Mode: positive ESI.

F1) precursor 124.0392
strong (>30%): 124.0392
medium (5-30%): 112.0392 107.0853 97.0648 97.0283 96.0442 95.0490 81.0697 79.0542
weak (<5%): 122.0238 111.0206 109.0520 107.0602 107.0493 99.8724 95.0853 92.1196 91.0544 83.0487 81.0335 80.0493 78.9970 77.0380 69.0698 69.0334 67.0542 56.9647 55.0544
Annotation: Ion formula C6H6NO2+; adduct and structure open. tR 130 s.

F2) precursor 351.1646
strong (>30%): 153.0180 [C7H5O4+]
medium (5-30%): 297.0602 171.1015 [C9H15O3+] 171.0285 [C7H7O5+] 154.0215 153.0906 [C9H13O2+] 127.0388 [C6H7O3+] 111.0803 [C7H11O+] 109.0284 [C6H5O2+] 99.0439 [C5H7O2+] 81.0334 [C5H5O+]
weak (<5%): 315.0715 298.0635 225.0753 172.0326 171.0654 [C8H11O4+] 167.0693 139.0390 [C7H7O3+] 107.0852 97.0282 [C5H5O2+] 85.0284 69.0335 [C4H5O+]
Annotation: Ion formula probably C15H27O9+. tR 130 s.

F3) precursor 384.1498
strong (>30%): 157.0492 [C7H9O4+] 115.0387 [C5H7O3+] 97.0282 [C5H5O2+] 85.0282 [C4H5O2+]
medium (5-30%): 155.0333 [C7H7O4+] 139.0388 [C7H7O3+] 127.0385 [C6H7O3+] 113.0231 [C5H5O3+] 71.0127 [C3H3O2+] 69.0333 [C4H5O+]
weak (<5%): 255.8925 255.8643 255.1177 205.0343 187.0239 175.0600 141.0186 98.0314 71.0488 60.9969
Annotation: Likely formula C14H22O11 ([M+NH4]+, ion C14H26NO11+). Class: Organooxygen compounds. tR 131 s.

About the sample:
Organisms in the study include: Bacteria, Fungi
MS platform: Q Exactive Plus
Run details: method: reverse phase LC-MS/MS, Q Exactive Plus; extract: 50% methanol soak; material: wood shavings extract
Dataset: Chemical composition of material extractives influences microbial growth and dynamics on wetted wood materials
